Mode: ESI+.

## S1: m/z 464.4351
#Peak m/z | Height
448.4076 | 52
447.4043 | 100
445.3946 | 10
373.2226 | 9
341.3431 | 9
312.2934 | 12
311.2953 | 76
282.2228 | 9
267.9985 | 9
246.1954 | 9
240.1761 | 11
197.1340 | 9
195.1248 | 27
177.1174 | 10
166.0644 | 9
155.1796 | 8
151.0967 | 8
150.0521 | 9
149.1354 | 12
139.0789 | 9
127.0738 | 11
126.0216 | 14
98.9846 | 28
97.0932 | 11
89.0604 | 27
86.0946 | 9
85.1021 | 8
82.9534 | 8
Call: Small ions: 155.1796 C11H23+, 89.0604 C4H9O2+. Elutes at 8.5 min.

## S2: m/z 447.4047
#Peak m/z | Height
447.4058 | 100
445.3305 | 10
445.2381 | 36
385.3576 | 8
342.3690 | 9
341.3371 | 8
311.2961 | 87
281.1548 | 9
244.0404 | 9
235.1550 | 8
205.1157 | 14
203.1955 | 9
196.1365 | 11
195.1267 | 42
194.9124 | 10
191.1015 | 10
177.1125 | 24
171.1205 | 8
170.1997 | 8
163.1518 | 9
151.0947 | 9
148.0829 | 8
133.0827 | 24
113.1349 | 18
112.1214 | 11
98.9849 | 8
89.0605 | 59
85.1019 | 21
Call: Composition C26H55O5+; not identified further. A better scan would help confirm this. Much of the strong signal is not assigned to this ion. Elutes at 8.5 min.

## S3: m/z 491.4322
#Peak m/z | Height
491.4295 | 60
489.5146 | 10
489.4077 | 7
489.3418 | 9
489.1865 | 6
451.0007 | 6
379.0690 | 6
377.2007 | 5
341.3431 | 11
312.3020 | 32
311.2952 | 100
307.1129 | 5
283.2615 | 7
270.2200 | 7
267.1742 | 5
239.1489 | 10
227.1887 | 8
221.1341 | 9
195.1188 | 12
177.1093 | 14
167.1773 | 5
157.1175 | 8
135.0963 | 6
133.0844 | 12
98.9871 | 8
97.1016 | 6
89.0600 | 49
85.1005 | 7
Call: Composition C28H59O6+; not identified further. A better scan would help confirm this. Elutes at 8.5 min.

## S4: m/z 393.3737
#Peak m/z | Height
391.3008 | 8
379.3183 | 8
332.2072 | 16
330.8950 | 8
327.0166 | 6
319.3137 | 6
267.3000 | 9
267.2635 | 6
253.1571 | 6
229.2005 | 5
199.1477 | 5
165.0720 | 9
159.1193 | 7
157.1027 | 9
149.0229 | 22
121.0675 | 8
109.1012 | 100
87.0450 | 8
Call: Best ion formula, uncertain: C26H49O2+. A better scan would help confirm this. Confidence 0.89. Elutes at 8.4 min.
Assigned peaks: 109.1012 C8H13+

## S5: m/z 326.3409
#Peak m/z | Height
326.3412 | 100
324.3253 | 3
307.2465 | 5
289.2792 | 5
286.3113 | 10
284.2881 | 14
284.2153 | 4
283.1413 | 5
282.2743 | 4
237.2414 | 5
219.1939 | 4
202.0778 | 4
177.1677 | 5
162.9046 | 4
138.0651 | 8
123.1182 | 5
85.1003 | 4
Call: Best ion formula, uncertain: C21H44NO+. A better scan would help confirm this. Elutes at 8.4 min.

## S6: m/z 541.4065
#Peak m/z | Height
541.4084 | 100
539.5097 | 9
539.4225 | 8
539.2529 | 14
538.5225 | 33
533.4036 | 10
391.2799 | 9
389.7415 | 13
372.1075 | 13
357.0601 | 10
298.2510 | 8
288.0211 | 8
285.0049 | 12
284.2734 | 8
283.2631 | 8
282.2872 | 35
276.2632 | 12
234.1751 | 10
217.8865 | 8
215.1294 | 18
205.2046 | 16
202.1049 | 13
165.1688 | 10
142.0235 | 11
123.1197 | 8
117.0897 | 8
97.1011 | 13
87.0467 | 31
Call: Best ion formula, uncertain: C29H58NaO7+. This ion alone may not settle the call. Much of the strong signal is not assigned to this ion. Elutes at 8.6 min.

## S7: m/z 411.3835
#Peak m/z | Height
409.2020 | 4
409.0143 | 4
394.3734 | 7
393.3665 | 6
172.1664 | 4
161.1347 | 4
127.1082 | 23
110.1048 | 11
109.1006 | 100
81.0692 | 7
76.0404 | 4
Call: Ion C26H51O3+, likely [M+H]+ of C26H50O3; structure open. A better scan would help confirm this. Confidence 0.75. Elutes at 8.4 min.
Assigned peaks: 81.0692 C6H9+; 109.1006 C8H13+

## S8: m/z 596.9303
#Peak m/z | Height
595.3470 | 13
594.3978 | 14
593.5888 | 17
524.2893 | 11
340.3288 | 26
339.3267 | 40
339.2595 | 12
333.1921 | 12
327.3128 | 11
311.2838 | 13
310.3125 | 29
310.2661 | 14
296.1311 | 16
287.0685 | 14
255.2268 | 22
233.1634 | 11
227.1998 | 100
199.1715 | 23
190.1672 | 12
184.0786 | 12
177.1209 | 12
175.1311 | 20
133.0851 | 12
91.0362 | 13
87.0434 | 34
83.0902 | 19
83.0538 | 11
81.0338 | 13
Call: Small ions: 87.0434 C4H7O2+, 81.0338 C5H5O+. Elutes at 8.6 min.

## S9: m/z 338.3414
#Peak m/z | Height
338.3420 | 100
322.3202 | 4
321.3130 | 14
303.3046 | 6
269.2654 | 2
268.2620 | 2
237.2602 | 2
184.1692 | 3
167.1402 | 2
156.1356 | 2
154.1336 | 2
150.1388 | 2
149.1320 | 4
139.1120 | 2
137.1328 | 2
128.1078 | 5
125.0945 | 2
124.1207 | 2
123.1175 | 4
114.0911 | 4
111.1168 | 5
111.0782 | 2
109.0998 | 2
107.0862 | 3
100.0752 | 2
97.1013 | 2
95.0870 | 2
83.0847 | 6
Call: A weak lead: FA 22:1 amide, C22H43NO, [M+H]+. Confidence 0.70. Elutes at 8.4 min.
Assigned peaks: 83.0847 C6H11+; 97.1013 C7H13+; 100.0752 C5H10NO+; 107.0862 C8H11+; 111.1168 C8H15+; 114.0911 C6H12NO+; 123.1175 C9H15+; 137.1328 C10H17+; 139.1120 C9H15O+; 149.1320 C11H17+; 184.1692 C11H22NO+; 268.2620 C17H34NO+; 303.3046 C22H39+; 321.3130 C22H41O+; 338.3420 C22H44NO+ (precursor)

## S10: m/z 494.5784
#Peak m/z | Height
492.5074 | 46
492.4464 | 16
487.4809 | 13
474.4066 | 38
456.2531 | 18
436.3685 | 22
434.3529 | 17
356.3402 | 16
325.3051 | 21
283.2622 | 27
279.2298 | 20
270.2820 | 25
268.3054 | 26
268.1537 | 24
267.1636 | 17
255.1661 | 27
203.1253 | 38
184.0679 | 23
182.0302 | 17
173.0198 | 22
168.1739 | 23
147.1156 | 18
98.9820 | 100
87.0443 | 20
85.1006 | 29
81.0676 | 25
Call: Small ions: 168.1739 C11H22N+, 87.0443 C4H7O2+, 85.1006 C6H13+. Elutes at 8.4 min.

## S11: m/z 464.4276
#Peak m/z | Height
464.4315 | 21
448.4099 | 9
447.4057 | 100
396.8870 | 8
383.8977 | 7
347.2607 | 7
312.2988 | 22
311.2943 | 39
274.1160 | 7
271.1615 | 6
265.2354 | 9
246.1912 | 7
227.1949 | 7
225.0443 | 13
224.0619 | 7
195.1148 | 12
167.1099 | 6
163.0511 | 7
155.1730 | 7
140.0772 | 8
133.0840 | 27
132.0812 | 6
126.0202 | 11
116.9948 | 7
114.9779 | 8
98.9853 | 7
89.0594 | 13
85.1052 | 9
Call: Best ion formula, uncertain: C26H58NO5+. A better scan would help confirm this. Elutes at 8.5 min.

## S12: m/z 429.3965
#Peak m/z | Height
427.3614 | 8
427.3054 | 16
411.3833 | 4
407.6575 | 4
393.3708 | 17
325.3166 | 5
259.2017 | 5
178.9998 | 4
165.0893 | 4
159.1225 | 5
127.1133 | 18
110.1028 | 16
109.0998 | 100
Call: Composition C26H53O4+; not identified further. A better scan would help confirm this. Elutes at 8.4 min.

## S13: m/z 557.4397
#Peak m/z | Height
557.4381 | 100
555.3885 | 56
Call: Best ion formula, uncertain: C30H62NaO7+. This ion alone may not settle the call. Elutes at 8.5 min.

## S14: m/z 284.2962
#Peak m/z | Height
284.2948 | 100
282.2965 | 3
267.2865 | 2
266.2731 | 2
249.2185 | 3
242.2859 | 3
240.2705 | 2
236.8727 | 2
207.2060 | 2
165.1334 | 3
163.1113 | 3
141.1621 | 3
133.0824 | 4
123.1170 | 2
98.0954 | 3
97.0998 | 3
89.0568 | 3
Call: Best ion formula, uncertain: C18H38NO+. A better scan would help confirm this. Elutes at 8.4 min.

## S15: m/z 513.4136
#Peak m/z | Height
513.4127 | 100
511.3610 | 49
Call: Best ion formula, uncertain: C28H58NaO6+. This ion alone may not settle the call. Elutes at 8.5 min.

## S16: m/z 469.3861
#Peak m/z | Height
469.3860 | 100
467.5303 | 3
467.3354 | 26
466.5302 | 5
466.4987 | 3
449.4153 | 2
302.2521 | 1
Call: Best ion formula, uncertain: C26H54NaO5+. This ion alone may not settle the call. Elutes at 8.5 min.

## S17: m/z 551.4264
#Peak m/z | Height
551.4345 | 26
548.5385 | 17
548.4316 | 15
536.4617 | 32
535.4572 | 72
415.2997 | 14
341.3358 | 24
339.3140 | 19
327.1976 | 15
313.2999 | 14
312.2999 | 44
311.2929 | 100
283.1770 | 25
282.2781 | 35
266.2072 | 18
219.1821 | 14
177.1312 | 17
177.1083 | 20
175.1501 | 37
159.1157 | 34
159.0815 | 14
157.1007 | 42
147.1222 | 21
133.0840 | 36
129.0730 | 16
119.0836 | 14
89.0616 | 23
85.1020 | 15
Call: Composition C40H55O+; not identified further. A better scan would help confirm this. Much of the strong signal is not assigned to this ion. Elutes at 8.5 min.

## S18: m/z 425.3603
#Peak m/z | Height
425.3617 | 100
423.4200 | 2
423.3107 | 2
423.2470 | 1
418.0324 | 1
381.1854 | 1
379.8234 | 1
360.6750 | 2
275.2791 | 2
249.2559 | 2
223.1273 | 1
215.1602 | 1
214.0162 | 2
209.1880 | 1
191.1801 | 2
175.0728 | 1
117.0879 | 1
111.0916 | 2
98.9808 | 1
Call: Best ion formula, uncertain: C26H49O4+. A better scan would help confirm this. Elutes at 8.6 min.

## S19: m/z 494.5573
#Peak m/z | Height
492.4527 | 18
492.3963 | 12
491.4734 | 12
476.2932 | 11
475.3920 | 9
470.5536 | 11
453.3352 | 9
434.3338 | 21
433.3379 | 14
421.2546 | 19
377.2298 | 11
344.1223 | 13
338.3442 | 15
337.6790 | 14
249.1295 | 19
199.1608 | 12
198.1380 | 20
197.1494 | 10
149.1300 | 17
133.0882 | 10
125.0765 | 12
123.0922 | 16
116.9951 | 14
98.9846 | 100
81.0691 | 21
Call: Small ions: 123.0922 C7H11N2+, 81.0691 C6H9+. Elutes at 8.3 min.

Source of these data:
Source: Homo sapiens
Acquired on: maXis impact HD
Run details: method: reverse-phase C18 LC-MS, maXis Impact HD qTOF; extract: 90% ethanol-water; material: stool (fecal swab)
Study: American Gut Phase 1 - Metabolomics
MassIVE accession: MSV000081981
